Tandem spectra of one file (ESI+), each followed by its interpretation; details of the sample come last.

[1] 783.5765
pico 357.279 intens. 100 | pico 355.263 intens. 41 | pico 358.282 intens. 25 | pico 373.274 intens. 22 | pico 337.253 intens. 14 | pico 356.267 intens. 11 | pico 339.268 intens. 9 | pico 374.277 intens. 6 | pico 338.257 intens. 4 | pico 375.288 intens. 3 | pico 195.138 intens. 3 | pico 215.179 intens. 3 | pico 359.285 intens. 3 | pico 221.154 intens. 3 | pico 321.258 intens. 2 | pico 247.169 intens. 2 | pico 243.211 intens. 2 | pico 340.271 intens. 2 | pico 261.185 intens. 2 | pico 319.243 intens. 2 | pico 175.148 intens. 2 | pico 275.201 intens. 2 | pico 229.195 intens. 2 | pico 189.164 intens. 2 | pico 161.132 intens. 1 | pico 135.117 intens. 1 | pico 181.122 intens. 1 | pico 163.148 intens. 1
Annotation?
Fragments: 373.274 C24H37O3+, 357.279 C24H37O2+, 355.263 C24H35O2+, 337.253 C24H33O+. [M+H]+ of C48H78O8; a weak lead is CC(CCC(=O)O)C1CCC2C3C(O)CC4CC(OC(=O)CCC(C)C5CCC6C7C(O)CC8CC(O)CCC8(C)C7CC(O)C56C)CCC4(C)C3CCC12C or something close to it. Estimated probability 0.52. Elutes at 361 s.
Chance of each structure for C48H78O8 [M+H]+: CC(CCC(=O)O)C1CCC2C3C(O)CC4CC(OC(=O)CCC(C)C5CCC6C7C(O)CC8CC(O)CCC8(C)C7CC(O)C56C)CCC4(C)C3CCC12C 38%; CC(CCC(=O)OC1CCC2(C)C(C1)CC(O)C1C2CC(O)C2(C)C(C(C)CCC(=O)O)CCC12)C1CCC2C3CCC4CC(O)CCC4(C)C3CC(O)C12C 10%; CC(CCC(=O)OC1CCC2(C)C(C1)CC(O)C1C2CC(O)C2(C)C(C(C)CCC(=O)O)CCC12)C1CCC2C3C(O)CC4CC(O)CCC4(C)C3CCC12C 7%; something else 45%

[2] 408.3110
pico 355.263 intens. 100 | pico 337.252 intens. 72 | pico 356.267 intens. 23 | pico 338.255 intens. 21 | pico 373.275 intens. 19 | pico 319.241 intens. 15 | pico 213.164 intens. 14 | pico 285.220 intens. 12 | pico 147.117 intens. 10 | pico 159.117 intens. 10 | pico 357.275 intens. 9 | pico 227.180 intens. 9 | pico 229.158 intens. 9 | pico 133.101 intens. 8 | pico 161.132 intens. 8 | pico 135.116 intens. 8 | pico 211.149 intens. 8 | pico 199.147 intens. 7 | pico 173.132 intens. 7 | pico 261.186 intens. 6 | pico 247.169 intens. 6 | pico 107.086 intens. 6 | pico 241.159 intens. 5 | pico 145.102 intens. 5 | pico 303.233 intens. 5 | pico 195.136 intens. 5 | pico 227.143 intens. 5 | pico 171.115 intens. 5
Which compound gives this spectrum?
[M+NH4]+ of C24H38O4; a weak lead is 7alpha-hydroxy-3-oxo-5beta-cholan-24-oate, CC(CCC(=O)O)C1CCC2C3C(O)CC4CC(=O)CCC4(C)C3CCC12C or something close to it. Likely class: Steroids and steroid derivatives. Estimated probability 0.67. Elutes at 362 s.
Chance of each structure for C24H38O4 [M+NH4]+: 7alpha-hydroxy-3-oxo-5beta-cholan-24-oate, CC(CCC(=O)O)C1CCC2C3C(O)CC4CC(=O)CCC4(C)C3CCC12C 40%; 12alpha-hydroxy-3-oxo-5beta-cholan-24-oate, CC(CCC(=O)O)C1CCC2C3CCC4CC(=O)CCC4(C)C3CC(O)C12C 24%; 3beta-Hydroxy-11-oxo-5beta-cholan-24-oic Acid, CC(CCC(=O)O)C1CCC2C3CCC4CC(O)CCC4(C)C3C(=O)CC12C 6%; CC(CCC(=O)O)C1CCC2C3CC(=O)C4CC(O)CCC4(C)C3CCC12C 5%; something else 25%

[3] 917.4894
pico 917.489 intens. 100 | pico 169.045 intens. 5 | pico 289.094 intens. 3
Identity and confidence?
Ion formula probably C47H74NaO16+. A better scan would help confirm this. Elutes at 368 s.

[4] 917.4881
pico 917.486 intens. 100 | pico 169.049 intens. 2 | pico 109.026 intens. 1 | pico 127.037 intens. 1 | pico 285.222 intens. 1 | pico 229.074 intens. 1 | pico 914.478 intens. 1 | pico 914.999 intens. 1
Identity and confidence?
Ion formula probably C47H74NaO16+. A better scan would help confirm this. Estimated probability 0.78. Elutes at 372 s.

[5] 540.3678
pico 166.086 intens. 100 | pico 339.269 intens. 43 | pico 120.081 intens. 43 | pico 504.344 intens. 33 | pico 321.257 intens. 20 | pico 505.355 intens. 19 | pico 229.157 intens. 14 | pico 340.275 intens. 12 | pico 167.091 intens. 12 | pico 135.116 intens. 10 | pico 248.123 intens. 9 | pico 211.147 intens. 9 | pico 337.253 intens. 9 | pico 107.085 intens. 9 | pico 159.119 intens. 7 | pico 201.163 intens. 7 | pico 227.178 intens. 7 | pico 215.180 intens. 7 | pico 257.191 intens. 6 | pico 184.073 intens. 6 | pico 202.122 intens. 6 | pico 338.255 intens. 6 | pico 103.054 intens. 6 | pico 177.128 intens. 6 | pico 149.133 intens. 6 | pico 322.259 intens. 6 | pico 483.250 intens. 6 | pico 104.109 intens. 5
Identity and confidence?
[M+H]+ of C33H49NO5, probably Phe-DCA, CC(CCC(=O)NC(Cc1ccccc1)C(=O)O)C1CCC2C3CCC4CC(O)CCC4(C)C3CC(O)C12C. Likely class: Steroids and steroid derivatives. Estimated probability 0.71. Elutes at 379 s.
Chance of each structure for C33H49NO5 [M+H]+: Phe-DCA, CC(CCC(=O)NC(Cc1ccccc1)C(=O)O)C1CCC2C3CCC4CC(O)CCC4(C)C3CC(O)C12C 71%; Phenylalanine conjugated chenodeoxycholic acid, CC(CCC(=O)NC(Cc1ccccc1)C(=O)O)C1CCC2C3C(O)CC4CC(O)CCC4(C)C3CCC12C 4%; something else 25%

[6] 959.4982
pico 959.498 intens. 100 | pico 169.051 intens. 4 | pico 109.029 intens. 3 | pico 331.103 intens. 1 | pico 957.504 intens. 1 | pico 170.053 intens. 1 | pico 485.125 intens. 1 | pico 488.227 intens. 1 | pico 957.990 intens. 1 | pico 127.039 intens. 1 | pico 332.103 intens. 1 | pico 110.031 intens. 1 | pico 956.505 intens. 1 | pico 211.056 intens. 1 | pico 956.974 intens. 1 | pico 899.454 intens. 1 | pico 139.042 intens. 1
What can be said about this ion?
Ion formula probably C49H76NaO17+. A better scan would help confirm this. Elutes at 397 s.

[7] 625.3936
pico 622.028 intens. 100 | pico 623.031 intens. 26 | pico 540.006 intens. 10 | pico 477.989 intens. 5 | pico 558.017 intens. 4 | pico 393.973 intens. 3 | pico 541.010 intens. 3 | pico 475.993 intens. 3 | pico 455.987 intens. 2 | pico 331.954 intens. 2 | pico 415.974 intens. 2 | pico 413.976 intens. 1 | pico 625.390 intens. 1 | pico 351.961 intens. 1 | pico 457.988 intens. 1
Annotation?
Ion formula probably C34H57O10+. This spectrum alone may not be enough to confirm it. Some main peaks are unassigned, so the spectrum may be mixed. Elutes at 404 s.

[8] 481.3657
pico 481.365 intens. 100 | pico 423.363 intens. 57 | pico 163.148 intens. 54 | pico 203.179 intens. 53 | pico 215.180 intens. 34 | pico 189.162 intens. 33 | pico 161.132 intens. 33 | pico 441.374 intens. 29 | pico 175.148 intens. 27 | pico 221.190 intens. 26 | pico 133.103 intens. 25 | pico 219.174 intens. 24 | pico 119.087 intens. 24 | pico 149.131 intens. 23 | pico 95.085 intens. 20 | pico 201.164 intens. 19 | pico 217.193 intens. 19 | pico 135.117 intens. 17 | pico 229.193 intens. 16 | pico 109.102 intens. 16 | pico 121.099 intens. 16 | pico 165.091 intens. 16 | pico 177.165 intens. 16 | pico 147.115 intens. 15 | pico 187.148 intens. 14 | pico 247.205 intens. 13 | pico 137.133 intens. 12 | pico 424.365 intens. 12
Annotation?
Ion C30H50NaO3+, likely [M+Na]+ of C30H50O3; structure open. Estimated probability 0.85. Elutes at 438 s.

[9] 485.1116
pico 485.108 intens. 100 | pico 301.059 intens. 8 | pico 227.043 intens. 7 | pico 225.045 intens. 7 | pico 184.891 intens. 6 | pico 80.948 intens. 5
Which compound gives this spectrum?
Likely siloxane background ion. A better scan would help confirm this. Estimated probability 0.93. Elutes at 464 s.

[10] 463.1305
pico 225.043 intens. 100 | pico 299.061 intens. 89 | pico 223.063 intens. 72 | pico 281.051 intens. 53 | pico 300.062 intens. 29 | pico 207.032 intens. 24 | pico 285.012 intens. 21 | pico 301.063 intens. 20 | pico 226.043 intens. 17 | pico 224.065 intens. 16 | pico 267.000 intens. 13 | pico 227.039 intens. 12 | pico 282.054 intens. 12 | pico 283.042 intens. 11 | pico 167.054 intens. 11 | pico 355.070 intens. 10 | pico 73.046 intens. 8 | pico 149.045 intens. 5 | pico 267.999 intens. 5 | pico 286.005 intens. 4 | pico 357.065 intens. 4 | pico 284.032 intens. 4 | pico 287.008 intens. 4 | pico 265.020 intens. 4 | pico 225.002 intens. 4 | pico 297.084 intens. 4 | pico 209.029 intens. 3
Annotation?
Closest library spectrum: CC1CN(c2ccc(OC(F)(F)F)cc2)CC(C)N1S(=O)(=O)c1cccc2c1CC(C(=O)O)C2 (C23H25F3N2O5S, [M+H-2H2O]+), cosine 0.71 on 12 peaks; too weak to name it. No formula scored well. Fragments with one fitting formula: 149.045 C5H9O5+. Elutes at 466 s.

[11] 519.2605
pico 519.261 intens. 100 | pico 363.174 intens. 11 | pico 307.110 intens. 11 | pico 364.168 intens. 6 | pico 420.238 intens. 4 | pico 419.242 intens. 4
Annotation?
Ion formula probably C32H36N2NaO3+. This ion alone may not settle the call. Estimated probability 0.75. Elutes at 497 s.

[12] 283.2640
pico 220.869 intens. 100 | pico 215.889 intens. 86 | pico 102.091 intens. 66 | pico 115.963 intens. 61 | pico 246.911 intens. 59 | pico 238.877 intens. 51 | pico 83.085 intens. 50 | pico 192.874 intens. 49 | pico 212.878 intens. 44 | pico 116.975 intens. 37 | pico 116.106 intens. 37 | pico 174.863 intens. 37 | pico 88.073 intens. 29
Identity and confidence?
Ion formula probably C18H35O2+. A better scan would help confirm this. Some main peaks are unassigned, so the spectrum may be mixed. Elutes at 511 s.

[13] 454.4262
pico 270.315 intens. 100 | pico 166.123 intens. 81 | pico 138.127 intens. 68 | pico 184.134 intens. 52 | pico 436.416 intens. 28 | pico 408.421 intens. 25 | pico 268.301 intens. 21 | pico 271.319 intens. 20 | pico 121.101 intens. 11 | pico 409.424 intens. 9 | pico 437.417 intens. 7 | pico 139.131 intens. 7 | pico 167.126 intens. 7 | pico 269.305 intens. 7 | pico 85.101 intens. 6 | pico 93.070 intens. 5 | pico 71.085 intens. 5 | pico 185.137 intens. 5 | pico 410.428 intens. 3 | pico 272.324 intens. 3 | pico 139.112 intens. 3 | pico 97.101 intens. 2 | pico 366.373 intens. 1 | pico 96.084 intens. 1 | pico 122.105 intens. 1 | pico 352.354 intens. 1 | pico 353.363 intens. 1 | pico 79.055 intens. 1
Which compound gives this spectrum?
[M+H]+ of C28H55NO3; a weak lead is 10-(octadecylamino)-10-oxodecanoic acid, CCCCCCCCCCCCCCCCCCNC(=O)CCCCCCCCC(=O)O or something close to it. Likely class: Fatty Acyls. Estimated probability 0.69. Elutes at 551 s.
Chance of each structure for C28H55NO3 [M+H]+: 10-(octadecylamino)-10-oxodecanoic acid, CCCCCCCCCCCCCCCCCCNC(=O)CCCCCCCCC(=O)O 69%; something else 31%

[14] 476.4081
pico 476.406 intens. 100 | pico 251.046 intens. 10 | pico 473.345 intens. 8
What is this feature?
Composition C28H55NNaO3+; not identified further. This ion alone may not settle the call. Elutes at 551 s.

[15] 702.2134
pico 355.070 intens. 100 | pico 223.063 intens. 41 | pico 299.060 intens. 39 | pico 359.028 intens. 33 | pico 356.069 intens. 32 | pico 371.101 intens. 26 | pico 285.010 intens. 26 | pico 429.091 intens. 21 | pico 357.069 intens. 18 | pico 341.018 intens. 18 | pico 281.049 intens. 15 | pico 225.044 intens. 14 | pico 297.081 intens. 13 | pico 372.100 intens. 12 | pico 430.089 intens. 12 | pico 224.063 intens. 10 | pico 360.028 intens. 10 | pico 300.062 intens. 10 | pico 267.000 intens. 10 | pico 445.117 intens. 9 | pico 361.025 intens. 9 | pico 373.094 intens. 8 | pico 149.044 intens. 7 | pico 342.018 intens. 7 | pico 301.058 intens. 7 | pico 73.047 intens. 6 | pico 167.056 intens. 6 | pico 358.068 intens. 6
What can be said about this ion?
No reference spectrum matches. No formula scored well. Fragments with one fitting formula: 167.056 C6H7N4O2+, 149.044 C5H9O5+. Elutes at 569 s.

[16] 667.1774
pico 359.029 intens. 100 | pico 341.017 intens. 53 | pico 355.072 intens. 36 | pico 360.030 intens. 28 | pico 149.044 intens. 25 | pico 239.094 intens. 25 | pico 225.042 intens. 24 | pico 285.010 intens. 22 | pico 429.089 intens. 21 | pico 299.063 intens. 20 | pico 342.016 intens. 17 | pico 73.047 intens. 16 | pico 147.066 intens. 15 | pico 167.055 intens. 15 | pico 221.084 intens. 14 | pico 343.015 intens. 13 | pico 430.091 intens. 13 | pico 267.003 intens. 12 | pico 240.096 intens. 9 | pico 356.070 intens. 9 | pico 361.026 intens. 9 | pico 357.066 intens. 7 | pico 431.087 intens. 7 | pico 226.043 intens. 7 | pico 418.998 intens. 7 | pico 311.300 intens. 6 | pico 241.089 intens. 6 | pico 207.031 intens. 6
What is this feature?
Likely siloxane background ion. Estimated probability 0.95. Elutes at 569 s.

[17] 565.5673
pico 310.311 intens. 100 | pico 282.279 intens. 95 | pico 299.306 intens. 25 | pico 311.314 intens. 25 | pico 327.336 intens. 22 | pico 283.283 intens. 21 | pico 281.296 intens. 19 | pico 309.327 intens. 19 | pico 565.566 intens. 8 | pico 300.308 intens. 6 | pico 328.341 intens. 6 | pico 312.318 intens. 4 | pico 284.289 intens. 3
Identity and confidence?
Likely N-[2-(hexadecanoylamino)ethyl]octadecanamide, CCCCCCCCCCCCCCCCCC(=O)NCCNC(=O)CCCCCCCCCCCCCCC or a close isomer (C36H72N2O2, [M+H]+). Likely class: Fatty Acyls. Estimated probability 0.73. Elutes at 585 s.
Chance of each structure for C36H72N2O2 [M+H]+: N-[2-(hexadecanoylamino)ethyl]octadecanamide, CCCCCCCCCCCCCCCCCC(=O)NCCNC(=O)CCCCCCCCCCCCCCC 73%; something else 27%

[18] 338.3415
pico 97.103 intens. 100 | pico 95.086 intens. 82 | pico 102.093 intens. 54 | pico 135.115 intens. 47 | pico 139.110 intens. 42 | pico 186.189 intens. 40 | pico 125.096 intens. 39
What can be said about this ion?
Ion formula probably C22H44NO+. Some main peaks are unassigned, so the spectrum may be mixed. Elutes at 586 s.

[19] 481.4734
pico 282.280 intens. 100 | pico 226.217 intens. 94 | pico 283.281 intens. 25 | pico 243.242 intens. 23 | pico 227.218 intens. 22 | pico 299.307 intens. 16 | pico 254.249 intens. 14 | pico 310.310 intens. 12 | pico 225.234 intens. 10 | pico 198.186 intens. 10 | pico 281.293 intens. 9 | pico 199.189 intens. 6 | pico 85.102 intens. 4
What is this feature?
Ion C30H61N2O2+, likely [M+H]+ of C30H60N2O2; structure open. Elutes at 600 s.

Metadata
Organism or sample type: Acinonyx jubatus
Mass spectrometer: maXis
Extract: 50% methanol
Treatment: diet transition phase 2
Method: C18 UHPLC, maXis Q-TOF, positive mode
Material: feces
Title: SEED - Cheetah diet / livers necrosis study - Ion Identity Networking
